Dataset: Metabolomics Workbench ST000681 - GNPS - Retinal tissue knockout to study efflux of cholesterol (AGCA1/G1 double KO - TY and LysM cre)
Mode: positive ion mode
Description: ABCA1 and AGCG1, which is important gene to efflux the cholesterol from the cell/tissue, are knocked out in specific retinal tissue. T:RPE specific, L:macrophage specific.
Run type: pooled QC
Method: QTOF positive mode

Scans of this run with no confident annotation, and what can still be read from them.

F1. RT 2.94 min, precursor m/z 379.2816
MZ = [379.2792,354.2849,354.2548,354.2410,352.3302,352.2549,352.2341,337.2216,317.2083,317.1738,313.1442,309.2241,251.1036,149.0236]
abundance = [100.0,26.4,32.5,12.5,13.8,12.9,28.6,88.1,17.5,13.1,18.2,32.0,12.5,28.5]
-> Tentative composition C21H40NaO4+. Another ion of the same compound would help confirm this. Much of the strong signal is not assigned to this ion.

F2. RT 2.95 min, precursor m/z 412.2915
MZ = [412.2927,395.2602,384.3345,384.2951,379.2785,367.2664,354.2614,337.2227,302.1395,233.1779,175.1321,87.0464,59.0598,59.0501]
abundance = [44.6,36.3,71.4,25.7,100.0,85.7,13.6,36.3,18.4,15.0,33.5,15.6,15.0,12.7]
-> Neutral losses: CO to 384.2951. By mass alone: 59.0598 C2H7N2+.

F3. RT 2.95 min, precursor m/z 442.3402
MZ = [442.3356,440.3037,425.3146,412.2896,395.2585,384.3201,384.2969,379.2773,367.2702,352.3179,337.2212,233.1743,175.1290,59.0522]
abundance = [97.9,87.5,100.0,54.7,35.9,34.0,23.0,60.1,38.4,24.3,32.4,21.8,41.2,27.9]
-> No confident match or formula.

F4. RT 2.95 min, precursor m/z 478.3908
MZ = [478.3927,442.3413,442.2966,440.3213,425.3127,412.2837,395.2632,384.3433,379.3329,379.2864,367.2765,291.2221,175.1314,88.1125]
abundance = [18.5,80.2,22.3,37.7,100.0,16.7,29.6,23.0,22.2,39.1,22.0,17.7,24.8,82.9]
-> Tentative composition C29H52NO4+. A better scan would help confirm this. Much of the strong signal is not assigned to this ion.

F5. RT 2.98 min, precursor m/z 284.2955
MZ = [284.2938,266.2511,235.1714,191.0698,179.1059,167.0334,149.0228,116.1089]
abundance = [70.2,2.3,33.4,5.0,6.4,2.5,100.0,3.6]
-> Tentative composition C18H38NO+. Much of the strong signal is not assigned to this ion.

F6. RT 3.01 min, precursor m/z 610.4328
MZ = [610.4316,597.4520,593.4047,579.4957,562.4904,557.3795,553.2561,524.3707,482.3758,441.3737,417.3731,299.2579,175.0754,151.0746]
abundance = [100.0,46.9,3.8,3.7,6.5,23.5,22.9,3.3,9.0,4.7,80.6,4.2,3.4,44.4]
assignment = ["precursor","","C34H57O8+ (NH3 lost)","","","","","","C32H50O3+•","C30H49O2+","C28H49O2+","C18H35O3+","C11H11O2+","C9H11O2+"]
-> Likely formula C34H56O8 ([M+NH4]+, ion C34H60NO8+). Class: Prenol lipids. A better scan would help confirm this.
Structure candidates for C34H56O8 [M+NH4]+, most likely first: Cc1c(OC2OC(C(=O)O)C(O)C(O)C2O)cc2c(c1C)OC(C)(CCCC(C)CCCC(C)CCCC(C)C)CC2 (in silico), p=0.16 | something else, p=0.84

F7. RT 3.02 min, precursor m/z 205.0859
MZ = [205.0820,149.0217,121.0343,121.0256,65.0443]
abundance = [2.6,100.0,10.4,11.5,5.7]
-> The ion is C12H13O3+. A better scan would help confirm this. Much of the strong signal is not assigned to this ion.

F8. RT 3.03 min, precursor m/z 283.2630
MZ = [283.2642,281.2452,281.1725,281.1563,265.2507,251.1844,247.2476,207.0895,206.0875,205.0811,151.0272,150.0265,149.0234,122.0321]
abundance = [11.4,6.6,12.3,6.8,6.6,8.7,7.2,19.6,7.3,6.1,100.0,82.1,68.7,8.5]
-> The ion is C18H35O2+. A better scan would help confirm this. Much of the strong signal is not assigned to this ion.

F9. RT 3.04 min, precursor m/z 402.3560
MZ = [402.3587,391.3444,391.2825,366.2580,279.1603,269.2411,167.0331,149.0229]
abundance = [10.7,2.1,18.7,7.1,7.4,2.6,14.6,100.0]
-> Tentative composition C23H48NO4+. A better scan would help confirm this.

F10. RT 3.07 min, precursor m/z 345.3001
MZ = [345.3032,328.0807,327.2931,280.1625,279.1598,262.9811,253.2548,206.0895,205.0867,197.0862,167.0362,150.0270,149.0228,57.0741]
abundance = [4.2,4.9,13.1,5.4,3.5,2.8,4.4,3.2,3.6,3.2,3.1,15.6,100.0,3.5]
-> Tentative composition C20H41O4+.

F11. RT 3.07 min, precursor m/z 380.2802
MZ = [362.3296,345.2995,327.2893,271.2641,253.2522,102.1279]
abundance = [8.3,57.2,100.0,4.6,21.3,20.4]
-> Tentative composition C22H38NO4+. A better scan would help confirm this. Much of the strong signal is not assigned to this ion.

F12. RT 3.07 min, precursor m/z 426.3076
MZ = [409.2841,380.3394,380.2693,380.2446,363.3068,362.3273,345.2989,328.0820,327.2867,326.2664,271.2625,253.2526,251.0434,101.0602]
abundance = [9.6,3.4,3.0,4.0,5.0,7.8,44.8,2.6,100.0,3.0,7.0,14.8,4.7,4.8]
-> No annotation.

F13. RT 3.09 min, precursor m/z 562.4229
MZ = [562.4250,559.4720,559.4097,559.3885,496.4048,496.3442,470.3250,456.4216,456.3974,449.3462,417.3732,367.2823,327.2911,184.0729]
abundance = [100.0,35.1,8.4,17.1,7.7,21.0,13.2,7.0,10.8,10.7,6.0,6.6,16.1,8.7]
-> Tentative composition C30H61NO6P+.

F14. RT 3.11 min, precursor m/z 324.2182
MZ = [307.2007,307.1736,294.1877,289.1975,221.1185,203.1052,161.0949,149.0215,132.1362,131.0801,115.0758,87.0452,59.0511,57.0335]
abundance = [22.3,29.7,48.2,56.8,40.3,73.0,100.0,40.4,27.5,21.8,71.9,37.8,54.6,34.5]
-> By mass alone: 115.0758 C6H11O2+, 57.0335 C3H5O+.

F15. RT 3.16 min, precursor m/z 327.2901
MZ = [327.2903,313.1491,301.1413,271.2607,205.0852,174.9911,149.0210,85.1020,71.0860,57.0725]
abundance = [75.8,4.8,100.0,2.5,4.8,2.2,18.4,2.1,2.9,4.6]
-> The ion is C20H39O3+. A better scan would help confirm this. Much of the strong signal is not assigned to this ion.

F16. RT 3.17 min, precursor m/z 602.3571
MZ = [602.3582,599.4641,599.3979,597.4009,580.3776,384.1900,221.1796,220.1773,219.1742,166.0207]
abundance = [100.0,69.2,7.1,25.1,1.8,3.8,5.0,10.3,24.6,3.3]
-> The ion is C34H49N3NaO5+. A better scan would help confirm this.

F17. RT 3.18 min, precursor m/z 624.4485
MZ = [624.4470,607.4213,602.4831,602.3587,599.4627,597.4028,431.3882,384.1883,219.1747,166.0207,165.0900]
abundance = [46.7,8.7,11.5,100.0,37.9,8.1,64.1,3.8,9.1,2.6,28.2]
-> Tentative composition C35H62NO8+. A better scan would help confirm this. Much of the strong signal is not assigned to this ion.

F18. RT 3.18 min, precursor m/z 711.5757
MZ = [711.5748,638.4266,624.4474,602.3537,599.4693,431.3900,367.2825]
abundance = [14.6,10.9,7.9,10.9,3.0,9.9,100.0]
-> Probably MG 17:0, C20H40O4, as [2M+Na]+. Another ion of the same compound would help confirm this.

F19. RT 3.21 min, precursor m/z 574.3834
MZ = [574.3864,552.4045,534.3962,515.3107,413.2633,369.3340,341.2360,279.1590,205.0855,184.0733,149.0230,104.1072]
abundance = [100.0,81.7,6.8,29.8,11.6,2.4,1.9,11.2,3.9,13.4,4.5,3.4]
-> The ion is C28H58NNaO7P+.

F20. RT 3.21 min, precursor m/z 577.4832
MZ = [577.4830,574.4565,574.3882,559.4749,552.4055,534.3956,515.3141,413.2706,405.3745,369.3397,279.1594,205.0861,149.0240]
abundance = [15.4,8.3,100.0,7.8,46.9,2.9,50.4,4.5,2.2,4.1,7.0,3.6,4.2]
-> Tentative composition C36H65O5+. A better scan would help confirm this. Much of the strong signal is not assigned to this ion.

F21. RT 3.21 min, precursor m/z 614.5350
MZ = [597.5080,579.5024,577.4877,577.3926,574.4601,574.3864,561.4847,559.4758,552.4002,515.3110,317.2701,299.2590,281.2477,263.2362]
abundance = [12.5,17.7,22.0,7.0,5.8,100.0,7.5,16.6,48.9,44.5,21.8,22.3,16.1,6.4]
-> Tentative composition C36H72NO6+. A better scan would help confirm this. Much of the strong signal is not assigned to this ion.

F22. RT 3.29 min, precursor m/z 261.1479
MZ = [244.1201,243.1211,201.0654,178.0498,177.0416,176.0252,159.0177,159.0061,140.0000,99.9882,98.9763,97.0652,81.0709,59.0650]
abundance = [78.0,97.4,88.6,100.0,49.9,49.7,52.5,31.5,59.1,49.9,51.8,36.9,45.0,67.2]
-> Tentative composition C16H21O3+. A better scan would help confirm this.

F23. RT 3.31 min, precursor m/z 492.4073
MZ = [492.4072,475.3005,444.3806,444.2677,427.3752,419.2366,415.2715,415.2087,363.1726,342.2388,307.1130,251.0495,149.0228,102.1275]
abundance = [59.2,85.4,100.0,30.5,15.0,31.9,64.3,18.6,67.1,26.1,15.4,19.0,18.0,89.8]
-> Tentative composition C30H54NO4+. A better scan would help confirm this.

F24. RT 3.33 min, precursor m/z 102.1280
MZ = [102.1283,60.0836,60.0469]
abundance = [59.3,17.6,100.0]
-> Tentative composition C6H16N+. Much of the strong signal is not assigned to this ion.

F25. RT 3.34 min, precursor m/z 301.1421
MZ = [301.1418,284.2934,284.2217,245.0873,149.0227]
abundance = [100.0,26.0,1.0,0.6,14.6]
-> Tentative composition C16H22NaO4+.

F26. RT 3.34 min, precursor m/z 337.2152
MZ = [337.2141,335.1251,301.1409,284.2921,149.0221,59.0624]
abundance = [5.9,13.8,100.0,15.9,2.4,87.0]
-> Reads as metal adduct ion.

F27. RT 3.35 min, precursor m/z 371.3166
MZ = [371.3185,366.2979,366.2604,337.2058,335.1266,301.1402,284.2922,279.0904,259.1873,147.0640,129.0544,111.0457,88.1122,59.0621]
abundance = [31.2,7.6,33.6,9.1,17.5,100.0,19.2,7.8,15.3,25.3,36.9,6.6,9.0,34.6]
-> Tentative composition C22H43O4+. A better scan would help confirm this. Much of the strong signal is not assigned to this ion.

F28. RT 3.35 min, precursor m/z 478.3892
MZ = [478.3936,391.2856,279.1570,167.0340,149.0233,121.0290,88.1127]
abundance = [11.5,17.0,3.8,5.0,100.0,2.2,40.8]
assignment = ["precursor","C24H39O4+ (C5H13N lost)","","C8H7O4+","C8H5O3+","","C5H14N+"]
-> Tentative composition C29H52NO4+.

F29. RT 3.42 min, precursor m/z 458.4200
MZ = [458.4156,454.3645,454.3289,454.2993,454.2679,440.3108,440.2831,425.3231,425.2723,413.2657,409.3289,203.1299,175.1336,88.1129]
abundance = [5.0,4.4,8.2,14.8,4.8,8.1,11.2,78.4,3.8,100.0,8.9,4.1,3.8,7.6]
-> Tentative composition C27H56NO4+. A better scan would help confirm this. Much of the strong signal is not assigned to this ion.
